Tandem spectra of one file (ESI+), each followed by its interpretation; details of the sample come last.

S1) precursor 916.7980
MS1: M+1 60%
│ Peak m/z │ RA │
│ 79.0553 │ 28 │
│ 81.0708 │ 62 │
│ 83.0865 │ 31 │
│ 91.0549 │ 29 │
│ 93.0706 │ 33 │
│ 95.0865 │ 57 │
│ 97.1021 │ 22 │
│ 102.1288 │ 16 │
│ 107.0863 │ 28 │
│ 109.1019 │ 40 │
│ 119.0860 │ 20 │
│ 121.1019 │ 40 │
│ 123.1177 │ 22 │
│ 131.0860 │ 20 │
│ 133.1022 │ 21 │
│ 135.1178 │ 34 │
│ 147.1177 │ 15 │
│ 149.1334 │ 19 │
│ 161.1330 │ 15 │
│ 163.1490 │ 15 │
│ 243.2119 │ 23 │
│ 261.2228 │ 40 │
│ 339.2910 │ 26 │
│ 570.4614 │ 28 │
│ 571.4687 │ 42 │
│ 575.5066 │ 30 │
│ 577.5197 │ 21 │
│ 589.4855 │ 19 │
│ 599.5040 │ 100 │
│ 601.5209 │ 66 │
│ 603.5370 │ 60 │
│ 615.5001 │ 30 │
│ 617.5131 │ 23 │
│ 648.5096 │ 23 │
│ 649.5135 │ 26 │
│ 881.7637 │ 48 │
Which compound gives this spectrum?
Tentative composition C57H106NO7+. RT 906 s. Energy setting: 25.
Fragment ions: 881.7637: C57H101O6+ | 603.5370: C39H71O4+ | 589.4855: C37H65O5+ | 575.5066: C37H67O4+ | 339.2910: C21H39O3+ | 261.2228: C18H29O+ | 243.2119: C18H27+ | 163.1490: C12H19+ | 161.1330: C12H17+ | 149.1334: C11H17+ | 147.1177: C11H15+ | 135.1178: C10H15+ | 133.1022: C10H13+ | 131.0860: C10H11+ | 123.1177: C9H15+ | 121.1019: C9H13+ | 119.0860: C9H11+ | 109.1019: C8H13+ | 107.0863: C8H11+ | 97.1021: C7H13+ | 95.0865: C7H11+ | 93.0706: C7H9+ | 91.0549: C7H7+ | 83.0865: C6H11+ | 81.0708: C6H9+ | 79.0553: C6H7+

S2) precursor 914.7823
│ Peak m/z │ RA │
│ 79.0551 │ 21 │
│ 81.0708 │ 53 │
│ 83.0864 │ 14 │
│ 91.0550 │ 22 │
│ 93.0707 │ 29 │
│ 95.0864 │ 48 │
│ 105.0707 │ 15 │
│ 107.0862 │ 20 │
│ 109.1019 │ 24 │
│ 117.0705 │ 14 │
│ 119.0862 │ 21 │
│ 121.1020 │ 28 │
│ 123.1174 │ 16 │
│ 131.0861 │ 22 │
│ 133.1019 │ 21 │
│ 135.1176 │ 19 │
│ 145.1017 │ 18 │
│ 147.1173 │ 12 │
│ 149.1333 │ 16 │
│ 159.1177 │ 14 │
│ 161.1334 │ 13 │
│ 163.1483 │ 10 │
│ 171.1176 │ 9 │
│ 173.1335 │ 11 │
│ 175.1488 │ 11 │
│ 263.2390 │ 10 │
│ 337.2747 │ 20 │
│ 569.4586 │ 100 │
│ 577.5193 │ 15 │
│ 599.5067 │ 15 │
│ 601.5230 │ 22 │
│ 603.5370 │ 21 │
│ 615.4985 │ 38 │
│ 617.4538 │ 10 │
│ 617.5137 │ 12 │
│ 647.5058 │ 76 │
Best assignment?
Likely formula C57H100O7 ([M+NH4]+, ion C57H104NO7+). This scan alone may not settle the call. The spectrum may be mixed. RT 906 s. Energy setting: 25.
Fragment ions: 603.5370: C39H71O4+ | 601.5230: C39H69O4+ | 599.5067: C39H67O4+ | 569.4586: C37H61O4+ | 263.2390: C18H31O+ | 175.1488: C13H19+ | 173.1335: C13H17+ | 171.1176: C13H15+ | 161.1334: C12H17+ | 159.1177: C12H15+ | 149.1333: C11H17+ | 147.1173: C11H15+ | 145.1017: C11H13+ | 135.1176: C10H15+ | 133.1019: C10H13+ | 131.0861: C10H11+ | 123.1174: C9H15+ | 121.1020: C9H13+ | 119.0862: C9H11+ | 117.0705: C9H9+ | 109.1019: C8H13+ | 107.0862: C8H11+ | 105.0707: C8H9+ | 95.0864: C7H11+ | 93.0707: C7H9+ | 91.0550: C7H7+ | 83.0864: C6H11+ | 81.0708: C6H9+ | 79.0551: C6H7+

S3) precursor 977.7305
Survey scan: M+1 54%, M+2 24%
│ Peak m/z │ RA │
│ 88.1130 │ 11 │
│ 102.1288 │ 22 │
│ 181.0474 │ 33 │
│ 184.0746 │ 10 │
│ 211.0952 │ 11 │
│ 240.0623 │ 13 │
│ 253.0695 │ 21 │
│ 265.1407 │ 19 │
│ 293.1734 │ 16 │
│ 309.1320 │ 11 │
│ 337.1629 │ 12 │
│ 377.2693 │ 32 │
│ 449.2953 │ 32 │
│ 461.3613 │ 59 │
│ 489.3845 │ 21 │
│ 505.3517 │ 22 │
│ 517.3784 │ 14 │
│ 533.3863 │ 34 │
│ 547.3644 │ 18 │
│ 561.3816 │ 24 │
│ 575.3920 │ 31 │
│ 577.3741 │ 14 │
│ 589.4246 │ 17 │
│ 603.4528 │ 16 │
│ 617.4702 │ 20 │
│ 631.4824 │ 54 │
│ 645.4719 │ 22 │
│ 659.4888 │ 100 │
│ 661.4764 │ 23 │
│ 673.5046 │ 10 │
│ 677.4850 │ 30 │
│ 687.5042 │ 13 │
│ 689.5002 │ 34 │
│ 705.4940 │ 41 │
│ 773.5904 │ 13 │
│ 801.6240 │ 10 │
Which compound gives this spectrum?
Fragments with one fitting formula: 102.1288 C6H16N+, 88.1130 C5H14N+. RT 907 s. Energy setting: 25.

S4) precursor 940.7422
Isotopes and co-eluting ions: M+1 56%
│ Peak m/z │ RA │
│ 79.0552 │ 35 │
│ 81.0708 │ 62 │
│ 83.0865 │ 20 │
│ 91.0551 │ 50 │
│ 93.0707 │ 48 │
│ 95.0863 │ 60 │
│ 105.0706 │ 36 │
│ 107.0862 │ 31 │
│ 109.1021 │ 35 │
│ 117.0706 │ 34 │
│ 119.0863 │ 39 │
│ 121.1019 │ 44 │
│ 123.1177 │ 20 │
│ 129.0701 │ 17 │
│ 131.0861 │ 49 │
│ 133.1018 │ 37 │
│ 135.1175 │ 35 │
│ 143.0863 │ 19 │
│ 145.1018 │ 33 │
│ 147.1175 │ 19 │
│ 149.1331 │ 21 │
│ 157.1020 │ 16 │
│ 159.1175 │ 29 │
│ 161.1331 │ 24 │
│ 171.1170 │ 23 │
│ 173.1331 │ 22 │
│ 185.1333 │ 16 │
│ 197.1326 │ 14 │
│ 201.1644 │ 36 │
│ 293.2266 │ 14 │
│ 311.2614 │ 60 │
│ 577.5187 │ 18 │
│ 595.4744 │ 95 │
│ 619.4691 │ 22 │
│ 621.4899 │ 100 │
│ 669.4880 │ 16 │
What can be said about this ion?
Ion formula C61H98NO6+; adduct and structure open. Class: Glycerolipids. RT 909 s. Energy setting: 25.
Fragment ions: 595.4744: C39H63O4+ | 311.2614: C19H35O3+ | 185.1333: C14H17+ | 173.1331: C13H17+ | 161.1331: C12H17+ | 159.1175: C12H15+ | 157.1020: C12H13+ | 149.1331: C11H17+ | 147.1175: C11H15+ | 145.1018: C11H13+ | 143.0863: C11H11+ | 135.1175: C10H15+ | 133.1018: C10H13+ | 131.0861: C10H11+ | 129.0701: C10H9+ | 123.1177: C9H15+ | 121.1019: C9H13+ | 119.0863: C9H11+ | 117.0706: C9H9+ | 109.1021: C8H13+ | 107.0862: C8H11+ | 105.0706: C8H9+ | 95.0863: C7H11+ | 93.0707: C7H9+ | 91.0551: C7H7+ | 83.0865: C6H11+ | 81.0708: C6H9+ | 79.0552: C6H7+

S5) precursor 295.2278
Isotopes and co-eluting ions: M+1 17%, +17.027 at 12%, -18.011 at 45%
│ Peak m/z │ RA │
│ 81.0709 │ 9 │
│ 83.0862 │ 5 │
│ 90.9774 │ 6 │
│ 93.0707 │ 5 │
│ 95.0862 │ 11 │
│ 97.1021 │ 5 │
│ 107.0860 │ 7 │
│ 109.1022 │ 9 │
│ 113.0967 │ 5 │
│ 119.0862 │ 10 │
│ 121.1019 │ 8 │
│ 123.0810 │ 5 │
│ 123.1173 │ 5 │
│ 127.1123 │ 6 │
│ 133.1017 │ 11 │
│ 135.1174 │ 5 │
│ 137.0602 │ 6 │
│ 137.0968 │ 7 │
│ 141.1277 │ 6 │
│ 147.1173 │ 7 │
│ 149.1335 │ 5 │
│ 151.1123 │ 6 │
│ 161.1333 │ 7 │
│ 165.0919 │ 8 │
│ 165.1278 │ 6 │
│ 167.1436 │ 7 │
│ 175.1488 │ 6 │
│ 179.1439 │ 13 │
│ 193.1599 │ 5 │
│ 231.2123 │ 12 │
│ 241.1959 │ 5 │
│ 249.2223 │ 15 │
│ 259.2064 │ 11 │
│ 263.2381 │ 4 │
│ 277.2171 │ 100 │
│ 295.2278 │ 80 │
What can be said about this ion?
Likely formula C18H30O3 ([M+H]+, ion C18H31O3+). RT 910 s. Energy setting: 25.

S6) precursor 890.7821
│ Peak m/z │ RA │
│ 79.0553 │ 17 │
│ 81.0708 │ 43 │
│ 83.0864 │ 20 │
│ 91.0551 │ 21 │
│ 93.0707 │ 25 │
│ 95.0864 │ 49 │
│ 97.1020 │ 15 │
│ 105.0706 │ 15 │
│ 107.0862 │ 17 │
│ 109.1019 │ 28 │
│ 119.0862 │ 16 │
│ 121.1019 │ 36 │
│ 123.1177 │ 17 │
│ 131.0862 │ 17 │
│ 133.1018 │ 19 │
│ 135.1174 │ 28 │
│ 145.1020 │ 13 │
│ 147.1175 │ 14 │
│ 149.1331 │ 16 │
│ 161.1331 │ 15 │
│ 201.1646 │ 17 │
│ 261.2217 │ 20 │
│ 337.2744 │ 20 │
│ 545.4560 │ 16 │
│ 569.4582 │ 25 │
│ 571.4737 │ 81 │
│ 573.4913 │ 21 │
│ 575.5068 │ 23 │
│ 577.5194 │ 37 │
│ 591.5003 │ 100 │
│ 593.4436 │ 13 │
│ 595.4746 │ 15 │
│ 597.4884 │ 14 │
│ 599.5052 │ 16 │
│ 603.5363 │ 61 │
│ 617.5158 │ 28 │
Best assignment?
Ion formula C55H104NO7+; adduct and structure open. This scan alone may not settle the call. The spectrum may be mixed. RT 910 s. Energy setting: 25.
Fragment ions: 593.4436: C35H61O7+ | 575.5068: C37H67O4+ | 573.4913: C37H65O4+ | 201.1646: C15H21+ | 161.1331: C12H17+ | 149.1331: C11H17+ | 147.1175: C11H15+ | 145.1020: C11H13+ | 135.1174: C10H15+ | 133.1018: C10H13+ | 131.0862: C10H11+ | 123.1177: C9H15+ | 121.1019: C9H13+ | 119.0862: C9H11+ | 109.1019: C8H13+ | 107.0862: C8H11+ | 105.0706: C8H9+ | 97.1020: C7H13+ | 95.0864: C7H11+ | 93.0707: C7H9+ | 91.0551: C7H7+ | 83.0864: C6H11+ | 81.0708: C6H9+ | 79.0553: C6H7+

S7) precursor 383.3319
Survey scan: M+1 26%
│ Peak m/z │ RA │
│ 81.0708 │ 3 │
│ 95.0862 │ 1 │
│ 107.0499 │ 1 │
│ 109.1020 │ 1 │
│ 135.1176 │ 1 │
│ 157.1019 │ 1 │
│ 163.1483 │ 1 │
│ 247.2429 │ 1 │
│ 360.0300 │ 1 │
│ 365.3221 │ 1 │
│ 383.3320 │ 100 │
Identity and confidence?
[M+H]+ of C27H42O; best candidate, uncertain: 3,5-cholestadien-7-one, CC(C)CCCC(C)C1CCC2C3C(=O)C=C4C=CCCC4(C)C3CCC12C. Class: Steroids and steroid derivatives. RT 910 s. Energy setting: 25.
Ranked candidates: 3,5-cholestadien-7-one, CC(C)CCCC(C)C1CCC2C3C(=O)C=C4C=CCCC4(C)C3CCC12C as [M+H]+ 0.51 | CC(C)CCCC(C)C1CCC2C3=CC=C4CC(=O)CCC4(C)C3CCC21C as [M+H]+ 0.13 | 7-Oxocholesterol, CC(C)CCCC(C)C1CCC2C3C(=O)C=C4CC(O)CCC4(C)C3CCC12C as [M+H-H2O]+ 0.04 | CC(C)CCCC(C)C1CCC2C3C(C=O)=C4C=CCCC4(C)C3CCC12C as [M+H]+ 0.04 | something else 0.28
Fragment ions: 383.3320: C27H43O+ (precursor) | 365.3221: C27H41+ | 247.2429: C18H31+ | 157.1019: C12H13+ | 135.1176: C10H15+ | 109.1020: C8H13+ | 107.0499: C7H7O+ | 95.0862: C7H11+ | 81.0708: C6H9+

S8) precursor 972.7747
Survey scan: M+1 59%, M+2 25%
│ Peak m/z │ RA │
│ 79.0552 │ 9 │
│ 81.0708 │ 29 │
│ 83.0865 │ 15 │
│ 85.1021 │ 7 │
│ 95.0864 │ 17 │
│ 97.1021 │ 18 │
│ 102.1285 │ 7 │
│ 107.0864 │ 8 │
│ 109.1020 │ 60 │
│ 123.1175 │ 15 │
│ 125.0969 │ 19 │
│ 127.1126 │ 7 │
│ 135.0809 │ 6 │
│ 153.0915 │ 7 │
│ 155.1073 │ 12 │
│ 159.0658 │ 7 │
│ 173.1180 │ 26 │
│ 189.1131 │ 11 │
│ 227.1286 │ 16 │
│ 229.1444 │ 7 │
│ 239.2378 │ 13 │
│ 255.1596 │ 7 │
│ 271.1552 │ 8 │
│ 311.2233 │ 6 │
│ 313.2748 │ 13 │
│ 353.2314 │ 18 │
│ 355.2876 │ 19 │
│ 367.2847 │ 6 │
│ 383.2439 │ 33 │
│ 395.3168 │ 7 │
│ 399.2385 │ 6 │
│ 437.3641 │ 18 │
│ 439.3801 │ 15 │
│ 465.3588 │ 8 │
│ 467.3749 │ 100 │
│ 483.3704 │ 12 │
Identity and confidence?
Fragments with one fitting formula: 127.1126 C8H15O+, 125.0969 C8H13O+, 123.1175 C9H15+, 109.1020 C8H13+, 107.0864 C8H11+, 102.1285 C6H16N+, 97.1021 C7H13+, 95.0864 C7H11+, 85.1021 C6H13+, 83.0865 C6H11+, 81.0708 C6H9+, 79.0552 C6H7+. RT 910 s. Energy setting: 25.

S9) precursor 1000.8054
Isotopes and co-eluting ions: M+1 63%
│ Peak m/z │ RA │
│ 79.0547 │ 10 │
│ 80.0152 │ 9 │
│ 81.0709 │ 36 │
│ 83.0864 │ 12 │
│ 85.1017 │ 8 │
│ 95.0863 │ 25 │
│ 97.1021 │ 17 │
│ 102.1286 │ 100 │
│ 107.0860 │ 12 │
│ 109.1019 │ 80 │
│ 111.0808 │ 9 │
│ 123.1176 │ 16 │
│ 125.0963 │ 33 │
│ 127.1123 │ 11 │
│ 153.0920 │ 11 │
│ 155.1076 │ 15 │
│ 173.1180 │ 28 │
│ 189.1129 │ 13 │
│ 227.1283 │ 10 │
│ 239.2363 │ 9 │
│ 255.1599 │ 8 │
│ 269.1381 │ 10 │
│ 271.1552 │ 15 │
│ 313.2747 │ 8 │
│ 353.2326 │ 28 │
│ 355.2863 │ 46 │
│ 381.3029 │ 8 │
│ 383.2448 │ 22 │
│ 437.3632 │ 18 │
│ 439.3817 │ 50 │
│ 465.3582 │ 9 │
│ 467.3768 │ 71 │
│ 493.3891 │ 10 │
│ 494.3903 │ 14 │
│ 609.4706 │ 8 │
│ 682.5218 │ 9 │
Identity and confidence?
Fragments with one fitting formula: 123.1176 C9H15+, 109.1019 C8H13+, 107.0860 C8H11+, 102.1286 C6H16N+, 97.1021 C7H13+, 95.0863 C7H11+, 85.1017 C6H13+, 83.0864 C6H11+, 81.0709 C6H9+, 79.0547 C6H7+. RT 911 s. Energy setting: 25.

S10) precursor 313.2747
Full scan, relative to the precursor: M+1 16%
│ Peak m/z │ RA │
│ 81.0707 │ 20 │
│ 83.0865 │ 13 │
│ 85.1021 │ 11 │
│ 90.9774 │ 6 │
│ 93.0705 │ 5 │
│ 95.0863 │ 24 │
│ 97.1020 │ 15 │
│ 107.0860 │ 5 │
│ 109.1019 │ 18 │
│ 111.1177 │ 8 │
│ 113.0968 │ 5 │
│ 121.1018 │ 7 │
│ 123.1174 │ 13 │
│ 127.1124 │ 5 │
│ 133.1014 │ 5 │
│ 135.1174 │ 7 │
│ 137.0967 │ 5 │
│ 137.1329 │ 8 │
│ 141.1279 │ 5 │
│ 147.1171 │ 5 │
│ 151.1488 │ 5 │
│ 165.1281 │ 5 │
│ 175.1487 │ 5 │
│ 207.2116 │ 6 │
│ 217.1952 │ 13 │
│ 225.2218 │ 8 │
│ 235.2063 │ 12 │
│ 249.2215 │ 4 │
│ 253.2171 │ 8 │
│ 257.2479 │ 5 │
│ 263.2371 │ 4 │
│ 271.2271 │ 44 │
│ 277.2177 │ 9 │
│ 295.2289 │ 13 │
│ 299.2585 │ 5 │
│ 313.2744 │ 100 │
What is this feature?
Ion formula C19H37O3+; adduct and structure open. RT 911 s. Energy setting: 25.
Fragment ions: 313.2744: C19H37O3+ (precursor) | 207.2116: C15H27+ | 165.1281: C11H17O+ | 151.1488: C11H19+ | 147.1171: C11H15+ | 141.1279: C9H17O+ | 137.1329: C10H17+ | 137.0967: C9H13O+ | 135.1174: C10H15+ | 133.1014: C10H13+ | 127.1124: C8H15O+ | 123.1174: C9H15+ | 121.1018: C9H13+ | 113.0968: C7H13O+ | 111.1177: C8H15+ | 109.1019: C8H13+ | 107.0860: C8H11+ | 97.1020: C7H13+ | 95.0863: C7H11+ | 93.0705: C7H9+ | 85.1021: C6H13+ | 83.0865: C6H11+ | 81.0707: C6H9+

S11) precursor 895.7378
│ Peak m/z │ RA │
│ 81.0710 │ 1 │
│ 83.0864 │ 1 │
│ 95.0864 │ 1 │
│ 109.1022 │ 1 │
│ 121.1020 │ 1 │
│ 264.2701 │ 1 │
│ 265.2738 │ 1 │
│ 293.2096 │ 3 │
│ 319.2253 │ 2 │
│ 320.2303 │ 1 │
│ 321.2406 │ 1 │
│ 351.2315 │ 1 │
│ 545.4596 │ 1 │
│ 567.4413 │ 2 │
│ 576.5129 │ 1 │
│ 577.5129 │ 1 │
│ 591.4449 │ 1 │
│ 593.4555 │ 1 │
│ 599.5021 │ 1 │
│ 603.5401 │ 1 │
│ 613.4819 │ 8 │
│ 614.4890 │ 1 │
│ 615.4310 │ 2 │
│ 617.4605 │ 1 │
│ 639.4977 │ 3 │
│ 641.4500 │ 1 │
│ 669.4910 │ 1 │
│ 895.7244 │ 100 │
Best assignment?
Ion formula C55H100NaO7+; adduct and structure open. This scan alone may not settle the call. The spectrum may be mixed. RT 913 s. Energy setting: 25.

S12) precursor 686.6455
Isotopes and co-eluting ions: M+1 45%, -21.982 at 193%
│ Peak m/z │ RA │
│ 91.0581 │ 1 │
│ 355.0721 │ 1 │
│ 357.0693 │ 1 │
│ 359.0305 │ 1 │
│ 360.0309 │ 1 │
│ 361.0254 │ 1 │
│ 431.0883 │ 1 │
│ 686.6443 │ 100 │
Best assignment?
Ion formula C43H85NNaO3+; adduct and structure open. This ion alone may not settle the call. RT 913 s. Energy setting: 25.

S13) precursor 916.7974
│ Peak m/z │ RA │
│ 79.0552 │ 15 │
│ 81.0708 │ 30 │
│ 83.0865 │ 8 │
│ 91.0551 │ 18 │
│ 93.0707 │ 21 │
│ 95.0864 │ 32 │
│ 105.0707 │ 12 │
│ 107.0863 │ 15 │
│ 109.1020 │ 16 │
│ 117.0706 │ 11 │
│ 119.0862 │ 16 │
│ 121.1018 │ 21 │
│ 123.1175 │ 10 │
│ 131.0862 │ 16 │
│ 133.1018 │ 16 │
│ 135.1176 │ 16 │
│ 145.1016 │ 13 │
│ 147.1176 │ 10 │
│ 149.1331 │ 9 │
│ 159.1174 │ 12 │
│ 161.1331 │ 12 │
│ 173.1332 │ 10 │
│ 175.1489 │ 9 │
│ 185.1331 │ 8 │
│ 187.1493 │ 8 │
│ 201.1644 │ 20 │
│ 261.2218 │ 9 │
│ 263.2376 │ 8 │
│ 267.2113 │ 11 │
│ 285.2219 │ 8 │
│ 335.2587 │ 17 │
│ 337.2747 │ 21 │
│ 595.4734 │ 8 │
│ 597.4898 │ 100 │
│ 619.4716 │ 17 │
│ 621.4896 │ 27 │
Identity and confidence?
Tentative composition C57H106NO7+. The spectrum may be mixed. RT 914 s. Energy setting: 25.
Fragment ions: 201.1644: C15H21+ | 187.1493: C14H19+ | 185.1331: C14H17+ | 175.1489: C13H19+ | 173.1332: C13H17+ | 161.1331: C12H17+ | 159.1174: C12H15+ | 149.1331: C11H17+ | 147.1176: C11H15+ | 145.1016: C11H13+ | 135.1176: C10H15+ | 133.1018: C10H13+ | 131.0862: C10H11+ | 123.1175: C9H15+ | 121.1018: C9H13+ | 119.0862: C9H11+ | 117.0706: C9H9+ | 109.1020: C8H13+ | 107.0863: C8H11+ | 105.0707: C8H9+ | 95.0864: C7H11+ | 93.0707: C7H9+ | 91.0551: C7H7+ | 83.0865: C6H11+ | 81.0708: C6H9+ | 79.0552: C6H7+

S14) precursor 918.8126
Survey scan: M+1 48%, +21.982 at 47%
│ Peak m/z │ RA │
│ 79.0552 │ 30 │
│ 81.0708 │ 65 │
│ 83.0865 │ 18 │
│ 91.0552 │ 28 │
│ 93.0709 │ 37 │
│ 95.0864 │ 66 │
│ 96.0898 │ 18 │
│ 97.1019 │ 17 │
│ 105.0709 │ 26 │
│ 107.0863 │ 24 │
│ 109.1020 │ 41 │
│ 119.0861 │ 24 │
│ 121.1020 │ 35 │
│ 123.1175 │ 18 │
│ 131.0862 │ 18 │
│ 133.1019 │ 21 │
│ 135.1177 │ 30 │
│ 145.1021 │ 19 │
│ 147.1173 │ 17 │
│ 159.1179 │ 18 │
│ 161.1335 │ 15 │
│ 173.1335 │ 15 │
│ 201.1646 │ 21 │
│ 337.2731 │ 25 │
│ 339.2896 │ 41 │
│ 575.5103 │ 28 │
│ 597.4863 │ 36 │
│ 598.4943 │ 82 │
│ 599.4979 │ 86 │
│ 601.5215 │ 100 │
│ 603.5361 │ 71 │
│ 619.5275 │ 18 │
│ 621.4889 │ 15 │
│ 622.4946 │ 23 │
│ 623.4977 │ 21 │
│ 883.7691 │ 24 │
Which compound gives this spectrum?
Fragments with one fitting formula: 173.1335 C13H17+, 161.1335 C12H17+, 159.1179 C12H15+, 147.1173 C11H15+, 145.1021 C11H13+, 135.1177 C10H15+, 133.1019 C10H13+, 131.0862 C10H11+, 123.1175 C9H15+, 121.1020 C9H13+, 119.0861 C9H11+, 109.1020 C8H13+, 107.0863 C8H11+, 105.0709 C8H9+, 97.1019 C7H13+, 95.0864 C7H11+, 93.0709 C7H9+, 91.0552 C7H7+, 83.0865 C6H11+, 81.0708 C6H9+, 79.0552 C6H7+. RT 915 s. Energy setting: 25.

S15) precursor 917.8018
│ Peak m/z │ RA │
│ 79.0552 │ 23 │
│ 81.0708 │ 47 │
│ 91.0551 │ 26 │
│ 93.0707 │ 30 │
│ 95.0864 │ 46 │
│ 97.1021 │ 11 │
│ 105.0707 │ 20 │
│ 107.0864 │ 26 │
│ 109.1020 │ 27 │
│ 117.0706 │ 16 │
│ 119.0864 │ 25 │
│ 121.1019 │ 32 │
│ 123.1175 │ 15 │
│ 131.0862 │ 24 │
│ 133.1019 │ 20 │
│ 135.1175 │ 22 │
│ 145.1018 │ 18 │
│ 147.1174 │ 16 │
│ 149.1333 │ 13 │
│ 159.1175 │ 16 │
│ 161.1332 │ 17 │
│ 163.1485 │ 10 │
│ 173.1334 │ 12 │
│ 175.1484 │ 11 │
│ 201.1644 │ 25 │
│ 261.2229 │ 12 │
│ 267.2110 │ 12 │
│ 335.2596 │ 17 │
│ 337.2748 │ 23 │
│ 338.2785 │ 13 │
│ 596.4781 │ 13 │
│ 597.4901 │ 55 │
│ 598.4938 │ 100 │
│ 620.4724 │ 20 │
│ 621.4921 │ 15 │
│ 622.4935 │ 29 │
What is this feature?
Tentative composition C57H106NO7+. What was isolated is the M+1 isotope of that ion. The spectrum may be mixed. RT 915 s. Energy setting: 25.

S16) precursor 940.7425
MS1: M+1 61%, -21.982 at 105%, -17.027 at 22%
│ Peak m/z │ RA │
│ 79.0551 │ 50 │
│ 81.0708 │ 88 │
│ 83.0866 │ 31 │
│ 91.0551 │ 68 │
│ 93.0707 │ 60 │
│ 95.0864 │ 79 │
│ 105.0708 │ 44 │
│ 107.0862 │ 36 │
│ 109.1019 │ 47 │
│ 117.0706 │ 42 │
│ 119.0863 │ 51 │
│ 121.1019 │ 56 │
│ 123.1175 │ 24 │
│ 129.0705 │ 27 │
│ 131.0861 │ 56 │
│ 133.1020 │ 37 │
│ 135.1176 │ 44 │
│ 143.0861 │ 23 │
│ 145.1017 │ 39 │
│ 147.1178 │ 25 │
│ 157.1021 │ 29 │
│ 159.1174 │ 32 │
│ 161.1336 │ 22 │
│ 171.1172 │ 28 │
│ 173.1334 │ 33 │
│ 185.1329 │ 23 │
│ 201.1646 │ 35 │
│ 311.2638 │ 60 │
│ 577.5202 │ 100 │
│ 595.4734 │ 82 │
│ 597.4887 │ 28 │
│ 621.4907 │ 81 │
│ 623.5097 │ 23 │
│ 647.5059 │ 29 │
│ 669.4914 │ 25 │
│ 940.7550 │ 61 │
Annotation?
Ion formula C61H98NO6+; adduct and structure open. RT 916 s. Energy setting: 25.
Fragment ions: 940.7550: C61H98NO6+ (precursor) | 669.4914: C45H65O4+ | 647.5059: C43H67O4+ | 623.5097: C41H67O4+ | 621.4907: C41H65O4+ | 311.2638: C22H33N+• | 201.1646: C15H21+ | 173.1334: C13H17+ | 171.1172: C13H15+ | 161.1336: C12H17+ | 159.1174: C12H15+ | 157.1021: C12H13+ | 147.1178: C11H15+ | 145.1017: C11H13+ | 143.0861: C11H11+ | 135.1176: C10H15+ | 133.1020: C10H13+ | 131.0861: C10H11+ | 129.0705: C10H9+ | 123.1175: C9H15+ | 121.1019: C9H13+ | 119.0863: C9H11+ | 117.0706: C9H9+ | 109.1019: C8H13+ | 107.0862: C8H11+ | 105.0708: C8H9+ | 95.0864: C7H11+ | 93.0707: C7H9+ | 91.0551: C7H7+ | 83.0866: C6H11+ | 81.0708: C6H9+ | 79.0551: C6H7+

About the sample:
Instrument: Thermo Q Exactive Plus Orbitrap
Run type: pooled QC
Method: positive mode, reversed phase C18
This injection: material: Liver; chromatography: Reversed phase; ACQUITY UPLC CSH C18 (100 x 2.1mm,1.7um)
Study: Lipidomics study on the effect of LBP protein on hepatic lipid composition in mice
